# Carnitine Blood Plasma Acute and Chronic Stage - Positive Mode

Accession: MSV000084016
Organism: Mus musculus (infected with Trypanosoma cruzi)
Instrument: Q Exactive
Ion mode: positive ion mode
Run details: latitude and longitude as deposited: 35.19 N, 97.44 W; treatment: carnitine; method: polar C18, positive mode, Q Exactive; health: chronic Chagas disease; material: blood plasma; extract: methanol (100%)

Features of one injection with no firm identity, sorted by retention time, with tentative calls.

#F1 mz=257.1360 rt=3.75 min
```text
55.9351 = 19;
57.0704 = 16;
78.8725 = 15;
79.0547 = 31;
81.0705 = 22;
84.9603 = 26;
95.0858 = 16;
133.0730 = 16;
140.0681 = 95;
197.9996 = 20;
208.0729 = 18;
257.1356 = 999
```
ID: Low-mass fragments fit 95.0858 C7H11+, 81.0705 C6H9+, 79.0547 C6H7+, 57.0704 C4H9+.

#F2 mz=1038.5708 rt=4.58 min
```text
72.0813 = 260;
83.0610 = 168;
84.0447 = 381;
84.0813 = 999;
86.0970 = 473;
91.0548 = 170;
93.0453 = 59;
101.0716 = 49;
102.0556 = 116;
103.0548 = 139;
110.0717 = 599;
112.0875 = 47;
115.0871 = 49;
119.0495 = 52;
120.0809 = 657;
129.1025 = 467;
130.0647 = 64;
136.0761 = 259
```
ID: Best ion formula, uncertain: C49H76N13O12+.
Assigned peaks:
72.0813 C4H10N+
83.0610 C4H7N2+
84.0447 C4H6NO+
84.0813 C5H10N+
86.0970 C5H12N+
91.0548 C7H7+
93.0453 C5H5N2+
101.0716 C4H9N2O+
102.0556 C4H8NO2+
103.0548 C8H7+
110.0717 C5H8N3+
112.0875 C5H10N3+
115.0871 C5H11N2O+
119.0495 C8H7O+
120.0809 C8H10N+
129.1025 C6H13N2O+
130.0647 C9H8N+
136.0761 C8H10NO+

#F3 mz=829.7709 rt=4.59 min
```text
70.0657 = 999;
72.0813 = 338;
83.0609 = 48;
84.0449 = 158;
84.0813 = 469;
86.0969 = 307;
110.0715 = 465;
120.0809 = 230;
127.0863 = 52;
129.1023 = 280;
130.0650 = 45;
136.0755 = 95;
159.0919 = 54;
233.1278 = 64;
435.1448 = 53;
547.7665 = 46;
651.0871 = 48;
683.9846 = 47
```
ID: Low-mass fragments fit 159.0919 C10H11N2+, 120.0809 C8H10N+, 110.0715 C5H8N3+, 86.0969 C5H12N+, 84.0813 C5H10N+, 84.0449 C4H6NO+, 72.0813 C4H10N+, 70.0657 C4H8N+. Often a marker: 120.0809 (phenylalanine immonium), 110.0715 (histidine immonium), 86.0969 (leucine or isoleucine immonium); isomers are possible.

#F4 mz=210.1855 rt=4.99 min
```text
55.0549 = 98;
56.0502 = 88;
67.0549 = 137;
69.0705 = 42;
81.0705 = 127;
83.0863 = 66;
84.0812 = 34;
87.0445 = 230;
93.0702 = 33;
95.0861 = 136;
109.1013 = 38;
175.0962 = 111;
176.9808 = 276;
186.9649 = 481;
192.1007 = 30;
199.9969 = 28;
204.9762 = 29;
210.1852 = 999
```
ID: The ion is C13H24NO+. A better scan would help confirm this.

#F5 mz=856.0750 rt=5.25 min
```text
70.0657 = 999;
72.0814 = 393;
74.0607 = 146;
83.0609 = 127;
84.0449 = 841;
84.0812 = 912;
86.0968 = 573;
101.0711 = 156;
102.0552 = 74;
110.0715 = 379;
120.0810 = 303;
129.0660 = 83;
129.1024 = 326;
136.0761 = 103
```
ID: Low-mass fragments fit 136.0761 C8H10NO+, 129.0660 C5H9N2O2+, 120.0810 C8H10N+, 110.0715 C5H8N3+, 102.0552 C4H8NO2+, 101.0711 C4H9N2O+, 86.0968 C5H12N+, 84.0812 C5H10N+, 84.0449 C4H6NO+, 83.0609 C4H7N2+, 74.0607 C3H8NO+, 72.0814 C4H10N+, 70.0657 C4H8N+. Often a marker: 120.0810 (phenylalanine immonium), 110.0715 (histidine immonium), 86.0968 (leucine or isoleucine immonium); isomers are possible.

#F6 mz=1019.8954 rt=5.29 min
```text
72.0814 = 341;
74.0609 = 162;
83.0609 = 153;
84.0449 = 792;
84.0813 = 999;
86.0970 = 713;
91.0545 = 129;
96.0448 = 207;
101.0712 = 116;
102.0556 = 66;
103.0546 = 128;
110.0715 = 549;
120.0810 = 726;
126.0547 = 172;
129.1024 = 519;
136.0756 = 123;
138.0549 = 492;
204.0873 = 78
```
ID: Low-mass fragments fit 120.0810 C8H10N+, 110.0715 C5H8N3+, 103.0546 C8H7+, 102.0556 C4H8NO2+, 101.0712 C4H9N2O+, 96.0448 C5H6NO+, 91.0545 C7H7+, 86.0970 C5H12N+, 84.0813 C5H10N+, 84.0449 C4H6NO+, 83.0609 C4H7N2+, 74.0609 C3H8NO+, 72.0814 C4H10N+. Often a marker: 120.0810 (phenylalanine immonium), 110.0715 (histidine immonium), 86.0970 (leucine or isoleucine immonium); isomers are possible.

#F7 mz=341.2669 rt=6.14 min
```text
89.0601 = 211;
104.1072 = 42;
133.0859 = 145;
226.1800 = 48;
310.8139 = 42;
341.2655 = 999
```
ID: Low-mass fragments fit 104.1072 C5H14NO+, 89.0601 C4H9O2+. Often a marker: 104.1072 (choline), 89.0601 (polyethylene glycol unit); isomers are possible.

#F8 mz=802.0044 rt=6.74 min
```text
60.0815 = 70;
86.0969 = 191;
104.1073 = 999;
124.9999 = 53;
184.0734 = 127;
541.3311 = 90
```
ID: Low-mass fragments fit 104.1073 C5H14NO+, 86.0969 C5H12N+, 60.0815 C3H10N+. Often a marker: 104.1073 (choline); isomers are possible.

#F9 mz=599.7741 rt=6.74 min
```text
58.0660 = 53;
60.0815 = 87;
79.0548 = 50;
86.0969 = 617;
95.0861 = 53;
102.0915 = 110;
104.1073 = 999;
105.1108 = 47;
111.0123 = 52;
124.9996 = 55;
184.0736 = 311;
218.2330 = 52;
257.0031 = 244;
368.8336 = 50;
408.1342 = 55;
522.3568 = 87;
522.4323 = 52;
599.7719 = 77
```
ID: Low-mass fragments fit 104.1073 C5H14NO+, 102.0915 C5H12NO+, 95.0861 C7H11+, 86.0969 C5H12N+, 79.0548 C6H7+, 60.0815 C3H10N+, 58.0660 C3H8N+. Often a marker: 104.1073 (choline); isomers are possible.

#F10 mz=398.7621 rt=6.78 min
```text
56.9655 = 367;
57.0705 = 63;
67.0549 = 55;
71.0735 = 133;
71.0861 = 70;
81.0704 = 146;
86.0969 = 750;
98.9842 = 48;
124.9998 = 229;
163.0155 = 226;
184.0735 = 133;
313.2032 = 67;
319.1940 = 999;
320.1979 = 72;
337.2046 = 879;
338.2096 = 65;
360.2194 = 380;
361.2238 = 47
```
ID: Low-mass fragments fit 86.0969 C5H12N+, 81.0704 C6H9+, 71.0861 C5H11+, 67.0549 C5H7+, 57.0705 C4H9+.

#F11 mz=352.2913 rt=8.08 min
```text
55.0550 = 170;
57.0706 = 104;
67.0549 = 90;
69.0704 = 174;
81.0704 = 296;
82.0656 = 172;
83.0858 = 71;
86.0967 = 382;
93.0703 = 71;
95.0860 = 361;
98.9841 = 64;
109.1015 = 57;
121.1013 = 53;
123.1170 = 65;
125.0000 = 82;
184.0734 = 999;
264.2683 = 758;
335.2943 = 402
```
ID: Low-mass fragments fit 123.1170 C9H15+, 121.1013 C9H13+, 109.1015 C8H13+, 95.0860 C7H11+, 93.0703 C7H9+, 86.0967 C5H12N+, 83.0858 C6H11+, 82.0656 C5H8N+, 81.0704 C6H9+, 69.0704 C5H9+, 67.0549 C5H7+, 57.0706 C4H9+, 55.0550 C4H7+.

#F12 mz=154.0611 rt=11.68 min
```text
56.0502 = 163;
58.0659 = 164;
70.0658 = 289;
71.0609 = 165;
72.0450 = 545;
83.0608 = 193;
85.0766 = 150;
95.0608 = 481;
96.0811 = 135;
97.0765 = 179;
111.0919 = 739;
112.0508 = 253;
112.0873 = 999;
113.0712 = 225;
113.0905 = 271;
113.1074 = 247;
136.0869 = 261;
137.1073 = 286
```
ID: Best ion formula, uncertain: C6H8N3O2+.

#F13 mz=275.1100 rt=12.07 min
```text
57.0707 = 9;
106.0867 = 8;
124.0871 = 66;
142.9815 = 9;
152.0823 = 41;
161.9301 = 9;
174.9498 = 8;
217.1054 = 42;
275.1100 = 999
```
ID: Low-mass fragments fit 152.0823 C7H10N3O+, 124.0871 C6H10N3+, 106.0867 C4H12NO2+, 57.0707 C4H9+. Formula candidates: C8H15N6O5+ (75% of fragment height).

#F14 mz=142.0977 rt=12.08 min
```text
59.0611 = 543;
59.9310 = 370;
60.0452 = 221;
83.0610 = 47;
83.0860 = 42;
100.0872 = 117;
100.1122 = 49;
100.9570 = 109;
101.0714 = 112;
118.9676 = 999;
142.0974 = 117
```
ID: The ion is C6H12N3O+.

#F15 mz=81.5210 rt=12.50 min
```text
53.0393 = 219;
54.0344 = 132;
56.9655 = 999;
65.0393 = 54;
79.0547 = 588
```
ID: Unknown.
